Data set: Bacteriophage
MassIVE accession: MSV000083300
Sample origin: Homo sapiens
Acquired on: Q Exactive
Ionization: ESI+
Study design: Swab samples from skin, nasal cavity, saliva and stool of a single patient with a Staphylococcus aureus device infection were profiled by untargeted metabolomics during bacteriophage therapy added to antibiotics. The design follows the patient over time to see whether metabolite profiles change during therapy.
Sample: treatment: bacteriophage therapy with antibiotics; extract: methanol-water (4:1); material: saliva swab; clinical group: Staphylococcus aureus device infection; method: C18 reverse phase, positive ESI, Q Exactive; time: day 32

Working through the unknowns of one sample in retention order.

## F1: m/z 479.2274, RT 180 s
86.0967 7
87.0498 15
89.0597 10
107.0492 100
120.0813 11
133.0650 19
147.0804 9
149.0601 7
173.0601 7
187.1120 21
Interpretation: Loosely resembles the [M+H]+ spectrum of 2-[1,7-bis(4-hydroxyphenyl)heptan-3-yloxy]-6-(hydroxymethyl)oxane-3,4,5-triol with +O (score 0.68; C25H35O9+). By mass alone: 120.0813 C8H10N+, 107.0492 C7H7O+, 89.0597 C4H9O2+, 86.0967 C5H12N+.

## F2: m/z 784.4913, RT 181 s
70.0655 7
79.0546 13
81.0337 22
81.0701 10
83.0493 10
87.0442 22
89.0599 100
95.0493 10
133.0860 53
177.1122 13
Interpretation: Likely HO-PEG17-OH, OCCOCCOCCOCCOCCOCCOCCOCCOCCOCCOCCOCCOCCOCCOCCOCCOCCO (C34H70O18, [M+NH4]+). A better scan would help confirm this.
Structure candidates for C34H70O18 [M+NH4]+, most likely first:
  0.79 HO-PEG17-OH, OCCOCCOCCOCCOCCOCCOCCOCCOCCOCCOCCOCCOCCOCCOCCOCCOCCO
  0.21 not listed
Fragment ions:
  177.1122 C8H17O4+
  133.0860 C6H13O3+
  95.0493 C6H7O+
  89.0599 C4H9O2+
  87.0442 C4H7O2+
  83.0493 C5H7O+
  81.0701 C6H9+
  81.0337 C5H5O+
  79.0546 C6H7+

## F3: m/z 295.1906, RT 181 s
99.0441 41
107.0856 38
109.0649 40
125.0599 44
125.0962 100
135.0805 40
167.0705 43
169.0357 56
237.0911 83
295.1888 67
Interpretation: By mass alone: 167.0705 C9H11O3+, 135.0805 C9H11O+, 125.0962 C8H13O+, 125.0599 C7H9O2+, 109.0649 C7H9O+, 107.0856 C8H11+, 99.0441 C5H7O2+.

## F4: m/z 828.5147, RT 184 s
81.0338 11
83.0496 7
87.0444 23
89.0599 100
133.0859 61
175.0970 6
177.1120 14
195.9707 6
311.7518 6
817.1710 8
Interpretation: [M+NH4]+ of C36H74O19; best candidate, uncertain: OCCOCCOCCOCCOCCOCCOCCOCCOCCOCCOCCOCCOCCOCCOCCOCCOCCOCCO.
Structure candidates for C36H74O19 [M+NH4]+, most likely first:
  0.67 OCCOCCOCCOCCOCCOCCOCCOCCOCCOCCOCCOCCOCCOCCOCCOCCOCCOCCO
  0.33 not listed
Fragment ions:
  177.1120 C8H17O4+
  175.0970 C8H15O4+
  133.0859 C6H13O3+
  89.0599 C4H9O2+
  87.0444 C4H7O2+
  83.0496 C5H7O+
  81.0338 C5H5O+

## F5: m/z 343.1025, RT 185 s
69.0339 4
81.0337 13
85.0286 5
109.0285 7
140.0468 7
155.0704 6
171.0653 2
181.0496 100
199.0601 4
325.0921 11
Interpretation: Tentatively COc1cc(C(=O)OCC2OC(O)C(O)C(O)C2O)cc(OC)c1O or a related isomer (C15H20O10, [M+H-H2O]+).
Structure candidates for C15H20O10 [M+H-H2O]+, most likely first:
  0.59 COc1cc(C(=O)OCC2OC(O)C(O)C(O)C2O)cc(OC)c1O
  0.05 Benzoic acid + 1O, 2MeO, O-Hex, COc1cc(C(=O)OC2OC(CO)C(O)C(O)C2O)cc(OC)c1O
  0.36 not listed
Fragment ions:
  325.0921 C15H17O8+ (H2O lost)
  199.0601 C9H11O5+
  181.0496 C9H9O4+
  155.0704 C8H11O3+
  109.0285 C6H5O2+
  85.0286 C4H5O2+
  81.0337 C5H5O+
  69.0339 C4H5O+

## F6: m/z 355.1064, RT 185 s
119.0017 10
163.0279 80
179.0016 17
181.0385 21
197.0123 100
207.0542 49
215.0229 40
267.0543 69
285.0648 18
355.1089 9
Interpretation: Reads as metal adduct ion.

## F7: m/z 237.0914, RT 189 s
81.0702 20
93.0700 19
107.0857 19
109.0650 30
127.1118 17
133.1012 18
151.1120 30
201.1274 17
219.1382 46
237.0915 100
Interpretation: Composition C16H13O2+; not identified further. A better scan would help confirm this.

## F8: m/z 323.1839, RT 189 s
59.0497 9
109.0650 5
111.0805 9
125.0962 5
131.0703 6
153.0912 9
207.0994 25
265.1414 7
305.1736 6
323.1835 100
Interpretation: Formula candidates: C16H28NaO5+ (92% of fragment height). Precursor loses H2O to 305.1736. By mass alone: 153.0912 C9H13O2+, 131.0703 C6H11O3+, 125.0962 C8H13O+, 111.0805 C7H11O+, 109.0650 C7H9O+, 59.0497 C3H7O+.

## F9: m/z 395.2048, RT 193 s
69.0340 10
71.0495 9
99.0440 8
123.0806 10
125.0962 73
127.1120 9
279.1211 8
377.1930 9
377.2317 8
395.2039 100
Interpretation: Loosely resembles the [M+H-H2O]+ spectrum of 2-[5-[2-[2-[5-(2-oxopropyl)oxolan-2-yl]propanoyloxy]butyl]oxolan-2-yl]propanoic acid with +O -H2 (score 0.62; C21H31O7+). Formula candidates: C19H32NaO7+ (95% of fragment height). By mass alone: 127.1120 C8H15O+, 125.0962 C8H13O+, 123.0806 C8H11O+, 99.0440 C5H7O2+, 71.0495 C4H7O+, 69.0340 C4H5O+.

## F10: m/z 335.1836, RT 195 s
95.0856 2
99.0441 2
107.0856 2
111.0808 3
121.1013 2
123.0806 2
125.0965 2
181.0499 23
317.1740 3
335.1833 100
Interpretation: Best ion formula, uncertain: C17H28NaO5+. This spectrum alone may not be enough to confirm it.
Fragment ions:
  335.1833 C17H28NaO5+ (precursor)
  181.0499 C9H9O4+
  125.0965 C8H13O+
  123.0806 C8H11O+
  121.1013 C9H13+
  111.0808 C7H11O+
  107.0856 C8H11+
  99.0441 C5H7O2+
  95.0856 C7H11+

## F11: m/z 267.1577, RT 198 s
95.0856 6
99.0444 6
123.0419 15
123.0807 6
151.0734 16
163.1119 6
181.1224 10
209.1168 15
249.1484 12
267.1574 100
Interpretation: Formula candidates: C13H24NaO4+ (89% of fragment height). Precursor loses H2O to 249.1484. By mass alone: 163.1119 C11H15O+, 123.0807 C8H11O+, 99.0444 C5H7O2+, 95.0856 C7H11+.

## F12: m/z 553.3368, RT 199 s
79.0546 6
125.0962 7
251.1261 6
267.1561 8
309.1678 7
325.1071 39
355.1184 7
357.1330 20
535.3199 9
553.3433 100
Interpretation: By mass alone: 125.0962 C8H13O+, 79.0546 C6H7+.

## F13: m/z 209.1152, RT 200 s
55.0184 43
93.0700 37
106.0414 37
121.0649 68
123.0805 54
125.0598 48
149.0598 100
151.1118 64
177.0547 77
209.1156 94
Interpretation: Best ion formula, uncertain: C10H18NaO3+. This spectrum alone may not be enough to confirm it.
Fragment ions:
  209.1156 C10H18NaO3+ (precursor)
  151.1118 C10H15O+ (H3NaO2 lost)
  125.0598 C7H9O2+ (C3H9NaO lost)
  123.0805 C8H11O+ (C2H7NaO2 lost)
  121.0649 C8H9O+ (C2H9NaO2 lost)
  93.0700 C7H9+
  55.0184 C3H3O+

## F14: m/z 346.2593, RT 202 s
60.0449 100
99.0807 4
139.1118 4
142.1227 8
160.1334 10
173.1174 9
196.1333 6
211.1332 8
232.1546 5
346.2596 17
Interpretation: Best ion formula, uncertain: C18H36NO5+. A better scan would help confirm this.
Fragment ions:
  346.2596 C18H36NO5+ (precursor)
  232.1546 C11H22NO4+
  173.1174 C9H17O3+
  160.1334 C8H18NO2+

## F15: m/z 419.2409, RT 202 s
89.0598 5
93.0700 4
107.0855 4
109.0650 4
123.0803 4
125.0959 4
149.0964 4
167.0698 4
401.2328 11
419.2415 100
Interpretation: Best ion formula, uncertain: C22H36NaO6+.
Fragment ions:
  419.2415 C22H36NaO6+ (precursor)
  167.0698 C9H11O3+
  149.0964 C10H13O+
  125.0959 C8H13O+
  123.0803 C8H11O+
  109.0650 C7H9O+
  107.0855 C8H11+
  93.0700 C7H9+

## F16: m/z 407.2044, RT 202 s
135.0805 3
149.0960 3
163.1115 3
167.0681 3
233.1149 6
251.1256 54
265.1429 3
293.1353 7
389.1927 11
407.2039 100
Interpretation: Best ion formula, uncertain: C20H32NaO7+. A better scan would help confirm this.
Fragment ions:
  407.2039 C20H32NaO7+ (precursor)
  389.1927 C20H30NaO6+ (H2O lost)
  293.1353 C14H22NaO5+
  265.1429 C15H21O4+
  251.1256 C12H20NaO4+
  233.1149 C12H18NaO3+
  167.0681 C7H12NaO3+
  163.1115 C11H15O+
  149.0960 C10H13O+
  135.0805 C9H11O+

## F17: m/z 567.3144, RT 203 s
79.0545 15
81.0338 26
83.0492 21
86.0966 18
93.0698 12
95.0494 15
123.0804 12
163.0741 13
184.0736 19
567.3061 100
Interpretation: By mass alone: 123.0804 C8H11O+, 95.0494 C6H7O+, 93.0698 C7H9+, 86.0966 C5H12N+, 83.0492 C5H7O+, 81.0338 C5H5O+, 79.0545 C6H7+.

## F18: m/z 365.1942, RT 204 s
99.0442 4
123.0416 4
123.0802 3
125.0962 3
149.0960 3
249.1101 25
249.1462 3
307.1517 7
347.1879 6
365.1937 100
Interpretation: Best ion formula, uncertain: C18H30NaO6+. A better scan would help confirm this.
Fragment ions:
  365.1937 C18H30NaO6+ (precursor)
  307.1517 C15H24NaO5+ (C3H6O lost)
  249.1462 C13H22NaO3+
  249.1101 C12H18NaO4+
  149.0960 C10H13O+
  125.0962 C8H13O+
  123.0802 C8H11O+
  123.0416 C5H8NaO2+
  99.0442 C5H7O2+

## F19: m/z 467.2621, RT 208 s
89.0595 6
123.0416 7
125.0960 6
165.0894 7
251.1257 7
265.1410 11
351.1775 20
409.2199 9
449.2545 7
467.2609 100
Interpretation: C23H40NaO8+; most likely C23H40O8 as [M+Na]+. No structure assigned.
Fragment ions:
  467.2609 C23H40NaO8+ (precursor)
  409.2199 C20H34NaO7+ (C3H6O lost)
  351.1775 C17H28NaO6+
  265.1410 C13H22NaO4+
  251.1257 C12H20NaO4+
  165.0894 C8H14NaO2+
  125.0960 C8H13O+
  123.0416 C5H8NaO2+
  89.0595 C4H9O2+

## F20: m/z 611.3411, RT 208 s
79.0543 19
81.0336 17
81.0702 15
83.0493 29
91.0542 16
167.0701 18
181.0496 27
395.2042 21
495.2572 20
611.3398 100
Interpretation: By mass alone: 91.0542 C7H7+, 83.0493 C5H7O+, 81.0702 C6H9+, 81.0336 C5H5O+, 79.0543 C6H7+. Possible markers: 91.0542 (benzyl or tropylium).

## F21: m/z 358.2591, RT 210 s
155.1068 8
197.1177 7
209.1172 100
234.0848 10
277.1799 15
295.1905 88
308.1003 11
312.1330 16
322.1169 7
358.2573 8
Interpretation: Formula candidates: C19H36NO5+ (49% of fragment height). By mass alone: 155.1068 C9H15O2+.

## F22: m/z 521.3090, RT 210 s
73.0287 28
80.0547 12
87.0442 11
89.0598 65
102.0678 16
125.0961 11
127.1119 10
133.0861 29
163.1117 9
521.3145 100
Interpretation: Formula candidates: C27H46NaO8+ (91% of fragment height). By mass alone: 163.1117 C11H15O+, 133.0861 C6H13O3+, 127.1119 C8H15O+, 125.0961 C8H13O+, 89.0598 C4H9O2+, 87.0442 C4H7O2+, 73.0287 C3H5O2+. Possible markers: 133.0861 (polyethylene glycol unit), 89.0598 (polyethylene glycol unit).

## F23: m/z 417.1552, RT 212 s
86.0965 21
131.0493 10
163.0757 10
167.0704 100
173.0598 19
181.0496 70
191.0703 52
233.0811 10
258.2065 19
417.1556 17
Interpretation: By mass alone: 86.0965 C5H12N+. Possible markers: 86.0965 (leucine or isoleucine immonium).

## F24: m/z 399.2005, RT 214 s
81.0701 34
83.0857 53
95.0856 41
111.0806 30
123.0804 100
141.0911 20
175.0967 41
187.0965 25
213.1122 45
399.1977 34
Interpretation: Best ion formula, uncertain: C20H31O8+.
Fragment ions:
  399.1977 C20H31O8+ (precursor)
  213.1122 C11H17O4+
  187.0965 C9H15O4+
  175.0967 C8H15O4+
  141.0911 C8H13O2+
  123.0804 C8H11O+
  111.0806 C7H11O+
  95.0856 C7H11+
  83.0857 C6H11+
  81.0701 C6H9+

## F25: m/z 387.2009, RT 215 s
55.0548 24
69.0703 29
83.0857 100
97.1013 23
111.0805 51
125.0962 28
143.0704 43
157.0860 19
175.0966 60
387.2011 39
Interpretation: Best ion formula, uncertain: C19H31O8+.
Fragment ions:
  387.2011 C19H31O8+ (precursor)
  175.0966 C8H15O4+
  157.0860 C8H13O3+
  143.0704 C7H11O3+
  125.0962 C8H13O+
  111.0805 C7H11O+
  97.1013 C7H13+
  83.0857 C6H11+
  69.0703 C5H9+
  55.0548 C4H7+

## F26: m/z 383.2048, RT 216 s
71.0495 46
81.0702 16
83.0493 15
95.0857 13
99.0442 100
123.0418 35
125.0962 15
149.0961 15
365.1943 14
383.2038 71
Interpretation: Best ion formula, uncertain: C18H32NaO7+. This ion alone may not settle the call.
Fragment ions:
  383.2038 C18H32NaO7+ (precursor)
  365.1943 C18H30NaO6+ (H2O lost)
  149.0961 C10H13O+
  125.0962 C8H13O+
  123.0418 C5H8NaO2+
  99.0442 C5H7O2+
  95.0857 C7H11+
  83.0493 C5H7O+
  81.0702 C6H9+
  71.0495 C4H7O+

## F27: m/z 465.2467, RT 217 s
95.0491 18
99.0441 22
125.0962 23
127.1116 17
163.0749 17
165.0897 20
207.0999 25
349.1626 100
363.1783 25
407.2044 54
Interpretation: Best ion formula, uncertain: C23H38NaO8+. A better scan would help confirm this.
Fragment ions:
  407.2044 C20H32NaO7+ (C3H6O lost)
  363.1783 C18H28NaO6+
  349.1626 C17H26NaO6+
  207.0999 C10H16NaO3+
  165.0897 C8H14NaO2+
  163.0749 C10H11O2+
  127.1116 C8H15O+
  125.0962 C8H13O+
  99.0441 C5H7O2+
  95.0491 C6H7O+

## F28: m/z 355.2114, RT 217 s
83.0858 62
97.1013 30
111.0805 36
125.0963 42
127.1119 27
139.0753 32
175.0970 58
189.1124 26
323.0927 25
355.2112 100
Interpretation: Best ion formula, uncertain: C19H31O6+.
Fragment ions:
  355.2112 C19H31O6+ (precursor)
  189.1124 C9H17O4+
  175.0970 C8H15O4+
  139.0753 C8H11O2+
  127.1119 C8H15O+
  125.0963 C8H13O+
  111.0805 C7H11O+
  97.1013 C7H13+
  83.0858 C6H11+

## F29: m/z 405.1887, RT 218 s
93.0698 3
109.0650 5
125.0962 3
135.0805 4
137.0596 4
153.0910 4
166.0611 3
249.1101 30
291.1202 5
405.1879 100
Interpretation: C20H30NaO7+; most likely C20H30O7 as [M+Na]+. No structure assigned.
Structure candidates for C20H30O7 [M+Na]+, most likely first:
  0.33 Botcinin I, CCCCC(=O)C=CC(=O)OC1C(C)OC2(C)C(O)C(C)C(=O)OC2C1C
  0.67 not listed
Fragment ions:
  405.1879 C20H30NaO7+ (precursor)
  291.1202 C14H20NaO5+
  249.1101 C12H18NaO4+
  153.0910 C9H13O2+
  137.0596 C8H9O2+
  135.0805 C9H11O+
  125.0962 C8H13O+
  109.0650 C7H9O+
  93.0698 C7H9+

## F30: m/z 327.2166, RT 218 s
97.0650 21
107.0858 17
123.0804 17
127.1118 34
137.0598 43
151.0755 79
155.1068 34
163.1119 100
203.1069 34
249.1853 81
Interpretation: C18H31O5+; most likely C18H30O5 as [M+H]+. No structure assigned.
Structure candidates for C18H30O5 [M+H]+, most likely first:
  0.14 CC1CCC2C(C)C(CCCO)OC3OC4(C)CCC1C32OO4
  0.86 not listed
Fragment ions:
  249.1853 C16H25O2+ (C2H6O3 lost)
  163.1119 C11H15O+
  155.1068 C9H15O2+
  151.0755 C9H11O2+
  137.0598 C8H9O2+
  127.1118 C8H15O+
  123.0804 C8H11O+
  107.0858 C8H11+
  97.0650 C6H9O+

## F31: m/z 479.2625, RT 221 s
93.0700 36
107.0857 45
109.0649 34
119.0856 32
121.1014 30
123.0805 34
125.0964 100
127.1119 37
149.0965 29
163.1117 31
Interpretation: Formula candidates: C26H39O8+ (100% of fragment height). By mass alone: 163.1117 C11H15O+, 149.0965 C10H13O+, 127.1119 C8H15O+, 125.0964 C8H13O+, 123.0805 C8H11O+, 121.1014 C9H13+, 119.0856 C9H11+, 109.0649 C7H9O+, 107.0857 C8H11+, 93.0700 C7H9+.

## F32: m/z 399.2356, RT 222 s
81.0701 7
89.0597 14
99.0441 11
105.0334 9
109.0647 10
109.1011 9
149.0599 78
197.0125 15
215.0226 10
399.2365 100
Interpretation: C19H36NaO7+; most likely C19H36O7 as [M+Na]+. No structure assigned. A better scan would help confirm this.
Fragment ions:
  399.2365 C19H36NaO7+ (precursor)
  149.0599 C9H9O2+
  109.1011 C8H13+
  109.0647 C7H9O+
  105.0334 C7H5O+
  99.0441 C5H7O2+
  89.0597 C4H9O2+
  81.0701 C6H9+

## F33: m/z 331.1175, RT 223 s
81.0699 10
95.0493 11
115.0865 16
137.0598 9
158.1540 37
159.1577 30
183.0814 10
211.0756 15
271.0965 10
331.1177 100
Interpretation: Precursor loses C2H4O2 to 271.0965. By mass alone: 115.0865 C5H11N2O+, 95.0493 C6H7O+, 81.0699 C6H9+.

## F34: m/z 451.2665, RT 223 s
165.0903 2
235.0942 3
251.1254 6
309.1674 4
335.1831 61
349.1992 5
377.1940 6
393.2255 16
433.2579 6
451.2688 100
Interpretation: C23H40NaO7+; most likely C23H40O7 as [M+Na]+. No structure assigned. A better scan would help confirm this.
Fragment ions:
  451.2688 C23H40NaO7+ (precursor)
  433.2579 C23H38NaO6+ (H2O lost)
  393.2255 C20H34NaO6+ (C3H6O lost)
  377.1940 C19H30NaO6+ (C4H10O lost)
  349.1992 C18H30NaO5+
  335.1831 C17H28NaO5+
  309.1674 C15H26NaO5+
  251.1254 C12H20NaO4+
  235.0942 C11H16NaO4+
  165.0903 C10H13O2+
